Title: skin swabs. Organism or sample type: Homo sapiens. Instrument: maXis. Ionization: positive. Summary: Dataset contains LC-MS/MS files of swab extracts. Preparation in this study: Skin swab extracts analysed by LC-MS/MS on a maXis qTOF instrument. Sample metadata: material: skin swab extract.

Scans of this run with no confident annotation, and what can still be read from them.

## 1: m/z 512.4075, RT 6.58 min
strong (>30%): 327.1978 [C21H27O3+] 512.4132 [C33H54NO3+ (precursor)]
medium (5-30%): 89.0564 103.0727 133.0854 147.1001 [C7H15O3+] 161.1136 177.1088 227.1958 239.1590 271.1863 283.1755 328.2073 495.3268 495.3828 [C33H51O3+ (NH3 lost)] 509.3319 510.3350
weak (<5%): 125.1329 [C9H17+] 131.1012 134.0890 341.1870 496.4047
Assignment: Ion formula probably C33H54NO3+.

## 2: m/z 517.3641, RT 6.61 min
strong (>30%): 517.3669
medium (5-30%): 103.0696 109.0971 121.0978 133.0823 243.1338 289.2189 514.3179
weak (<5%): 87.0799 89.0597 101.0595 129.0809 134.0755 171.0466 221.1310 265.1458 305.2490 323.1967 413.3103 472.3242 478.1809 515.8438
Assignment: Ion formula probably C26H54NaO8+. Another ion of the same compound would help confirm this.

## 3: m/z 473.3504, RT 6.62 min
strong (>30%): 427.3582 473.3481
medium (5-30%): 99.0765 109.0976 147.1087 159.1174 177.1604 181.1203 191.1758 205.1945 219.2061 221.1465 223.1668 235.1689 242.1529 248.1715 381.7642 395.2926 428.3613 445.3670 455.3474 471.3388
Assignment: Ion formula probably C24H50NaO7+. Another ion of the same compound would help confirm this.

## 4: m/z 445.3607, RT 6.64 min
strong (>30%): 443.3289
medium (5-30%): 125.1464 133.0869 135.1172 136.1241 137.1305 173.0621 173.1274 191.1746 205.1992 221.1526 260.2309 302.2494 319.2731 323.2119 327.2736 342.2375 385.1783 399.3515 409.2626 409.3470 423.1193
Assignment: Losses from the precursor: CH2O2 to 399.3515. Low-mass fragments fit 135.1172 C10H15+. No formula scored well. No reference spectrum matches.

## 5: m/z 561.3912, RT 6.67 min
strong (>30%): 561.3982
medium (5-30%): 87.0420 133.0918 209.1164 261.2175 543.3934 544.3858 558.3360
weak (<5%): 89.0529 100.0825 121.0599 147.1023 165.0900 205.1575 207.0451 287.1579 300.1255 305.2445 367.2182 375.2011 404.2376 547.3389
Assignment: Ion formula probably C28H58NaO9+. Another ion of the same compound would help confirm this.

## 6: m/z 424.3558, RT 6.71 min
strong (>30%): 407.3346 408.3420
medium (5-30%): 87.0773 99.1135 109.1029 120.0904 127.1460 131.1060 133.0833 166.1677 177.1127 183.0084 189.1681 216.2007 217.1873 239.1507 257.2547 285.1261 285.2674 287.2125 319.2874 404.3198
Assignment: Low-mass fragments fit 109.1029 C8H13+. No formula scored well. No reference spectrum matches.

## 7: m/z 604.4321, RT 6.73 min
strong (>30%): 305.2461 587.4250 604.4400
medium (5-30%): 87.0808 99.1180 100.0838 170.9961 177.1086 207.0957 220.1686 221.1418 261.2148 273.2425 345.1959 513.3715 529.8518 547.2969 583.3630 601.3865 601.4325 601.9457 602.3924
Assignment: Losses from the precursor: C3H9NO2 to 513.3715. Low-mass fragments fit 99.1180 C7H15+. No formula scored well. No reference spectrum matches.

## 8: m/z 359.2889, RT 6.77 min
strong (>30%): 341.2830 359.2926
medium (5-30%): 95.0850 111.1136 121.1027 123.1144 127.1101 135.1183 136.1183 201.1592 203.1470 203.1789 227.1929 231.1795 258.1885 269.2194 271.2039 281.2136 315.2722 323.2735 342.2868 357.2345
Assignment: Low-mass fragments fit 135.1183 C10H15+, 121.1027 C9H13+. Formula candidates: C19H39N2O4+ (53% of fragment height). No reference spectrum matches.

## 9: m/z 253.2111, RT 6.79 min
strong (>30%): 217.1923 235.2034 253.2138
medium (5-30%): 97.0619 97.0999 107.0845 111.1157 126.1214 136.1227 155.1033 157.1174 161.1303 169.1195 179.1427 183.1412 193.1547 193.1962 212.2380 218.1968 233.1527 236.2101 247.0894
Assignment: No formula scored well. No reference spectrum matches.

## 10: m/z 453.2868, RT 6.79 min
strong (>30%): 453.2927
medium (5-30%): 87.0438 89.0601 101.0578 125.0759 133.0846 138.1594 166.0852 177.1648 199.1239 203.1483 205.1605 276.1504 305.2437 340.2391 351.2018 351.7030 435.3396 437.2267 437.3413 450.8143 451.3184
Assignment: Low-mass fragments fit 89.0601 C4H9O2+, 87.0438 C4H7O2+. No formula scored well. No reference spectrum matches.

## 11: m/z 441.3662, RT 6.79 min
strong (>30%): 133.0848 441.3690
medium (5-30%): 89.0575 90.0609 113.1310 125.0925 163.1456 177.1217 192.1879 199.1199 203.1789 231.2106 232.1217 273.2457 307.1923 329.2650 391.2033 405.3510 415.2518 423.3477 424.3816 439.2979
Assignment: Low-mass fragments fit 113.1310 C8H17+. No formula scored well. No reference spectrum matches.

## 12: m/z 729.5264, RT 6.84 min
strong (>30%): 547.3307 [C24H51O13+]
medium (5-30%): 133.0836 177.1145 189.1493 [C10H21O3+] 219.1213 [C10H19O5+] 221.1376 [C10H21O5+] 265.1614 309.1852 [C21H25O2+] 327.2054 353.1341 397.2458 [C18H37O9+] 548.3324 549.3362 726.4385
weak (<5%): 131.0677 249.1704 [C12H25O5+] 315.2464 353.2175 [C16H33O8+] 411.2907 [C20H43O8+] 483.3026 547.4219 628.8014
Assignment: C37H77O13+; most likely C37H76O13 as [M+H]+. No structure assigned. Class: Organooxygen compounds. This scan alone may not settle the call.
Candidates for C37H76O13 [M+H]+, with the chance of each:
  CCCCCCCCCCCC(C)OCCOCCOCCOCCOCCOCCOCCOCCOCCOCCOCCOCCO (in silico), p=9%
  CCCCCCCCCCCCCOCCOCCOCCOCCOCCOCCOCCOCCOCCOCCOCCOCCO, p=6%
  CCCCCCCC(CCCCC)OCCOCCOCCOCCOCCOCCOCCOCCOCCOCCOCCOCCO, p=3%
  none of these, p=82%

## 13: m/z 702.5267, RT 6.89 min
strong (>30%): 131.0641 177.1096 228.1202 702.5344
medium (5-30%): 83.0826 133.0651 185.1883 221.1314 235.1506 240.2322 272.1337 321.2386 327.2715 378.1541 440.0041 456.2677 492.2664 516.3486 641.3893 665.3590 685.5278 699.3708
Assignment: Ion formula probably C35H76NO12+. This scan alone may not settle the call.

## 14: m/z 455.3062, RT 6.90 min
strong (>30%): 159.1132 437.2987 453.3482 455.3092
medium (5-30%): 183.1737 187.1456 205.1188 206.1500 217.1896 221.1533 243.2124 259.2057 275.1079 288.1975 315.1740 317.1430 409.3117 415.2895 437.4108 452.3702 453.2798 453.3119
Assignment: Losses from the precursor: H2O to 437.2987. No formula scored well. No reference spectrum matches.

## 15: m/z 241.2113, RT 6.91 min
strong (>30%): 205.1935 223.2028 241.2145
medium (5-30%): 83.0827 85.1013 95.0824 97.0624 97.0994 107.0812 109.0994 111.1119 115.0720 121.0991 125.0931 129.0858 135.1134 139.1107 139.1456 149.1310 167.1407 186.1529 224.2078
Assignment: No formula scored well. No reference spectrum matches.

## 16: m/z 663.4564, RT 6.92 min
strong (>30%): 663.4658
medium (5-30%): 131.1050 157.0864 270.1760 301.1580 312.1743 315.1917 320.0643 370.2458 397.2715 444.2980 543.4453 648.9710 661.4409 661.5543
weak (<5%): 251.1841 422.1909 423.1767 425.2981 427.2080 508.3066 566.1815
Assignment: Ion formula probably C33H68NaO11+. Another ion of the same compound would help confirm this.

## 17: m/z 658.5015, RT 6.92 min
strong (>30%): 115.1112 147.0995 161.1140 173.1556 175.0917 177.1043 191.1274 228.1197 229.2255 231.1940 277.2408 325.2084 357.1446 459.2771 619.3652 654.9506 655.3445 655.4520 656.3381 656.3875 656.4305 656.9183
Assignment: Ion formula probably C33H72NO11+. This scan alone may not settle the call. Much of the strong signal is not assigned to this ion.

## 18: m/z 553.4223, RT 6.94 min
strong (>30%): 89.0580 133.0837 296.2946 371.2241 [C23H31O4+]
medium (5-30%): 80.9440 85.1019 [C6H13+] 101.0683 103.0705 145.1224 [C8H17O2+] 159.0258 177.1107 189.1299 206.1556 252.7716 283.1680 [C19H23O2+] 287.2013 [C19H27O2+] 314.1949 327.1968 [C21H27O3+] 368.2041 444.2646 518.3314 550.6254
Assignment: Ion formula probably C36H57O4+. Another ion of the same compound would help confirm this.

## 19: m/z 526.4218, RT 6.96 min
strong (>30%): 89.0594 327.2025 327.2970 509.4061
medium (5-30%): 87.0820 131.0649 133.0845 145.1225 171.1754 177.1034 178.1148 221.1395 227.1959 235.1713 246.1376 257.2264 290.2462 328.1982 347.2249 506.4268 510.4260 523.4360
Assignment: Low-mass fragments fit 89.0594 C4H9O2+, 87.0820 C5H11O+. No formula scored well. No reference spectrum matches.

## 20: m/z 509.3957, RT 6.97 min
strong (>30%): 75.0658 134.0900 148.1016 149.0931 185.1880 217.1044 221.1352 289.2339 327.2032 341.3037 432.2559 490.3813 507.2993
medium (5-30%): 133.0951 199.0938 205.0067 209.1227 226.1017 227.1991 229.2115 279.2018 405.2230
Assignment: Ion formula probably C34H53O3+. This scan alone may not settle the call. Much of the strong signal is not assigned to this ion.

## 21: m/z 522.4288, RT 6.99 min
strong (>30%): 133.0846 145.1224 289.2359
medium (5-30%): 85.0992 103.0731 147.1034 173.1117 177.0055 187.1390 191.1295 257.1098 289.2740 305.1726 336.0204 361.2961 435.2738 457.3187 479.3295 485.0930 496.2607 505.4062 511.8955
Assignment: Losses from the precursor: NH3 to 505.4062. Low-mass fragments fit 85.0992 C6H13+. Formula candidates: C30H56N3O4+ (54% of fragment height). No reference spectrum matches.

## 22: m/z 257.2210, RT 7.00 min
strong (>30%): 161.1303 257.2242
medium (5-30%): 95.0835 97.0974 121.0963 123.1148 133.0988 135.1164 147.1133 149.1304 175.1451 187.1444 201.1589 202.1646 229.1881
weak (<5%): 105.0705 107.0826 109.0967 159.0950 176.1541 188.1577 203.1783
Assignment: Losses from the precursor: C2H4 to 229.1881, C4H8 to 201.1589. No formula scored well. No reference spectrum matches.
